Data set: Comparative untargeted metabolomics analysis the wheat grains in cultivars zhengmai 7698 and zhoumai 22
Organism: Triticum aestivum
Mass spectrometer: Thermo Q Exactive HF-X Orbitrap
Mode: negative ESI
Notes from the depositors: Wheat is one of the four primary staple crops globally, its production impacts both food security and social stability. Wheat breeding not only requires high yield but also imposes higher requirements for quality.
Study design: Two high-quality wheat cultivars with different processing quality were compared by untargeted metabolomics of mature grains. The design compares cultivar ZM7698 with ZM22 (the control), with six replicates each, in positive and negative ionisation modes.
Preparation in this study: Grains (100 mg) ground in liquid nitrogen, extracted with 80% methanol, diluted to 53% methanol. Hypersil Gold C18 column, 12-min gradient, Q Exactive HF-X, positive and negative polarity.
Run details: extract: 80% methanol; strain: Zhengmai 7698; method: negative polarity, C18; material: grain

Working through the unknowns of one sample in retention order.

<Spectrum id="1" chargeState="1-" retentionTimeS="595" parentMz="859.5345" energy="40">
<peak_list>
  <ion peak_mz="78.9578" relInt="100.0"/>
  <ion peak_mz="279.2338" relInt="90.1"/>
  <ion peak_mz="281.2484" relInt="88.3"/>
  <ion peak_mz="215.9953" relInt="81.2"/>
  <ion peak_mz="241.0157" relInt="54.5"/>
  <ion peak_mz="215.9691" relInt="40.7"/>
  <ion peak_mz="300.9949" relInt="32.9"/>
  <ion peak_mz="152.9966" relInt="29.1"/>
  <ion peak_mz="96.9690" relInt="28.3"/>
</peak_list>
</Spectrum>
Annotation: Likely formula C45H81O13P ([M-H]-, ion C45H80O13P-).

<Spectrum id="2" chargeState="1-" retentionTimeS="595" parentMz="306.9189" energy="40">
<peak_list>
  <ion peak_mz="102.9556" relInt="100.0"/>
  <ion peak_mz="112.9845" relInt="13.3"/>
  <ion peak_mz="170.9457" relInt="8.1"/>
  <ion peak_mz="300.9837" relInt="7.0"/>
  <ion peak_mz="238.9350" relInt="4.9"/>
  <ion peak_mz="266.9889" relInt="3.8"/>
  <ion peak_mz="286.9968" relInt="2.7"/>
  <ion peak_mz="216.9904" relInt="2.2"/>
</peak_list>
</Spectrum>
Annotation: Reads as inorganic or metal-containing ion.

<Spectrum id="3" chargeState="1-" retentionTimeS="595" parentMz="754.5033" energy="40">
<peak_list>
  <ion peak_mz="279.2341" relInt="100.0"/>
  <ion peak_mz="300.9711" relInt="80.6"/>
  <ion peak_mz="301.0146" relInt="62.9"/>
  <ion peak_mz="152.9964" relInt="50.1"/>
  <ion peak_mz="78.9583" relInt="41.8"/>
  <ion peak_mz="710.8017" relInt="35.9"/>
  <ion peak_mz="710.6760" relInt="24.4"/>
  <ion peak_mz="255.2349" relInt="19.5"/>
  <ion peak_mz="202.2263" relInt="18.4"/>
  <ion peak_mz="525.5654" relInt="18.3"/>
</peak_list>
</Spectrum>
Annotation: Ion formula probably C41H73NO9P-. A better scan would help confirm this.

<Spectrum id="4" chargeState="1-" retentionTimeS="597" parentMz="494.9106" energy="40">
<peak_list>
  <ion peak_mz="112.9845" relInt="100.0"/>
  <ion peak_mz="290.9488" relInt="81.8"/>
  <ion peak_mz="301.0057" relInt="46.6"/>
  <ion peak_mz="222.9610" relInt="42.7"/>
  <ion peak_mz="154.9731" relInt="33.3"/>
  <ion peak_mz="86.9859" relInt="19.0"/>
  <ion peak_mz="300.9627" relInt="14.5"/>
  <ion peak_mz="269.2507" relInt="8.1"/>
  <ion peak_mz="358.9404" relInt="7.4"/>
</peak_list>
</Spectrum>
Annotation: Reads as inorganic or metal-containing ion. The spectrum may be mixed.

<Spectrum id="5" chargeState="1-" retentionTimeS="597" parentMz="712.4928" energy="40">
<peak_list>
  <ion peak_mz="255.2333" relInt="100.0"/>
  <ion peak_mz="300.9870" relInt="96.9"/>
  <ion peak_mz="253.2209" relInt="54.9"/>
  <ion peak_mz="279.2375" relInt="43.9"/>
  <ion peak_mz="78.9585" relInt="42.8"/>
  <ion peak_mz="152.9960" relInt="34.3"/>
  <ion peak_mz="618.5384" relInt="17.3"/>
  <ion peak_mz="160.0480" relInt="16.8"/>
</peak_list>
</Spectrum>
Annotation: Ion formula probably C39H71NO8P-.

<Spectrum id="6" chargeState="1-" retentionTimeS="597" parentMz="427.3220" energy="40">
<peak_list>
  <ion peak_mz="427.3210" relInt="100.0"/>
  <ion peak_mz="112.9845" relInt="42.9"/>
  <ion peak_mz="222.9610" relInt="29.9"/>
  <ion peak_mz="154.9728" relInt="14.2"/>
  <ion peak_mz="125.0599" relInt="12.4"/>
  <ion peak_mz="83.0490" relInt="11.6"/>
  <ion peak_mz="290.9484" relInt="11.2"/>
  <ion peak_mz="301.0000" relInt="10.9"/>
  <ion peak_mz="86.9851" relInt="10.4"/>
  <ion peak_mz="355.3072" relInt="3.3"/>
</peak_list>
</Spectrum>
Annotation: Ion formula probably C28H43O3-. This ion alone may not settle the call. The spectrum may be mixed.

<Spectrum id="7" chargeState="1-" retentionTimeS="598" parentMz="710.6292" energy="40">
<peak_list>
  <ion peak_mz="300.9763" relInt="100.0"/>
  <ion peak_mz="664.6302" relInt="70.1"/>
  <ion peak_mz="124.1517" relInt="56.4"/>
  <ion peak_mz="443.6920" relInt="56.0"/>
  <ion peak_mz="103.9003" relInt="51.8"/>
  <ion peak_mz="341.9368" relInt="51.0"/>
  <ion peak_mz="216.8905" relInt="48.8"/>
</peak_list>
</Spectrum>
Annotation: Ion formula probably C43H84NO6-. This ion alone may not settle the call. Much of the strong signal is not assigned to this ion.

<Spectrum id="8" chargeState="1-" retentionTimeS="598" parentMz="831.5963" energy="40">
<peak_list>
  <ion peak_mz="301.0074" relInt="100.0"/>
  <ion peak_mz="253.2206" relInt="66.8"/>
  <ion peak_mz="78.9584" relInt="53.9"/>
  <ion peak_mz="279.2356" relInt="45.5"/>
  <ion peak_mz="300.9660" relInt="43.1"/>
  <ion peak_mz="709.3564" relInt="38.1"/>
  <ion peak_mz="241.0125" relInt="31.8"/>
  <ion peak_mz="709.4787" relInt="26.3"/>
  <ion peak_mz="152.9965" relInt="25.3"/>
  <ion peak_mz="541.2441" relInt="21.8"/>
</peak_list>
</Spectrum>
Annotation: Ion formula probably C45H85NO10P-. What was isolated is the M+1 isotope of that ion. The spectrum may be mixed.

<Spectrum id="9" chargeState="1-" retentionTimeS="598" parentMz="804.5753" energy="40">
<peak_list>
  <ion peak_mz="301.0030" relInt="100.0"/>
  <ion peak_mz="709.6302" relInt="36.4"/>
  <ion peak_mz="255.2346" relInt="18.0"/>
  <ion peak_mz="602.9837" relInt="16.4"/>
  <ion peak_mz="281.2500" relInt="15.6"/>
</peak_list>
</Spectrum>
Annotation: Composition C43H83NO10P-; not identified further.

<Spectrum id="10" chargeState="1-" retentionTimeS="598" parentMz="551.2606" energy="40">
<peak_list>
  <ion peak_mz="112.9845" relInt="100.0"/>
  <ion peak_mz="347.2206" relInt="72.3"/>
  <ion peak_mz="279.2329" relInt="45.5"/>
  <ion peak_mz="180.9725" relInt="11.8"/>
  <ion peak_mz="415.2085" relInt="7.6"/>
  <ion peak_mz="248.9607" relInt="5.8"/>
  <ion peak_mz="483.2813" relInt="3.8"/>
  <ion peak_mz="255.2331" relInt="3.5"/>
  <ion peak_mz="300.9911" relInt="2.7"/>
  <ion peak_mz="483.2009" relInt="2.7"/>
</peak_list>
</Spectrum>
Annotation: Tentatively the lipid LPG 16:0 (C22H45O9P, [M-H+HCOONa]-). This ion alone may not settle the call. The spectrum may be mixed.
Peaks: 112.9845 C2H2NaO4- | 248.9607 CH7NaO11P- | 347.2206 C21H31O4-

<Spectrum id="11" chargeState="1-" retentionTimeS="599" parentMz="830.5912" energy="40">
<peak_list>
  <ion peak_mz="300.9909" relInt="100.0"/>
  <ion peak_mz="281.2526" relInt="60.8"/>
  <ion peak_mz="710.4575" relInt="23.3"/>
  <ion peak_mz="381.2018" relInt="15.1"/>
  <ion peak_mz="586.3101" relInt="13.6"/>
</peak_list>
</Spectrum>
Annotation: Composition C45H85NO10P-; not identified further.

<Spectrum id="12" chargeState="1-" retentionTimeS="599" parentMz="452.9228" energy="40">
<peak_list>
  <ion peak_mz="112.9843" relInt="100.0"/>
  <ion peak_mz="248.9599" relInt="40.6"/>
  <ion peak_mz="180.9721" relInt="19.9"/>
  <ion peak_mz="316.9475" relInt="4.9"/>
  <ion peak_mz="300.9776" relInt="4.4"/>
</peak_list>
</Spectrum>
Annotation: Reads as inorganic or metal-containing ion.

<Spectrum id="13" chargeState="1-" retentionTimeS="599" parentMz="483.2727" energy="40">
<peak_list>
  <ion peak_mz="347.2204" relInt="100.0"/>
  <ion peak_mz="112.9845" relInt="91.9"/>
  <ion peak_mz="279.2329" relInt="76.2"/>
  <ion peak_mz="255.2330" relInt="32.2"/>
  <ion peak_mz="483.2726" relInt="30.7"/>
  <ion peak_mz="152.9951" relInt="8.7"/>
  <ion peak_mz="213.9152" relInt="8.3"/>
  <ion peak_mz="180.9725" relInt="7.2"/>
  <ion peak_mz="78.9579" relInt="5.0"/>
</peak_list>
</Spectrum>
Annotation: Tentatively the lipid LPG 16:0 (C22H45O9P, [M-H]-). The spectrum may be mixed.

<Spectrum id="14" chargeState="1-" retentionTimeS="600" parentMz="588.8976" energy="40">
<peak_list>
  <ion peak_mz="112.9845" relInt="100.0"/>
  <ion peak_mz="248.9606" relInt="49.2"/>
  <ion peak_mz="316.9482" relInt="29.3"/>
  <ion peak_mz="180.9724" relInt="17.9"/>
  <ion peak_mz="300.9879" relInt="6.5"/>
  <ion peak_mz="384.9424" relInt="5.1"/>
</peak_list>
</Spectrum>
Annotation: Reads as inorganic or metal-containing ion.

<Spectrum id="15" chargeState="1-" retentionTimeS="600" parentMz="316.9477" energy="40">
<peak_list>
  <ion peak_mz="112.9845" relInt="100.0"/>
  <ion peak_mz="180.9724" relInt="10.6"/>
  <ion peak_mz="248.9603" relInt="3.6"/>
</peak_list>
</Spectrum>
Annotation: Probably not a sample metabolite as such: salt cluster ion, C5HO6F6Na2-.
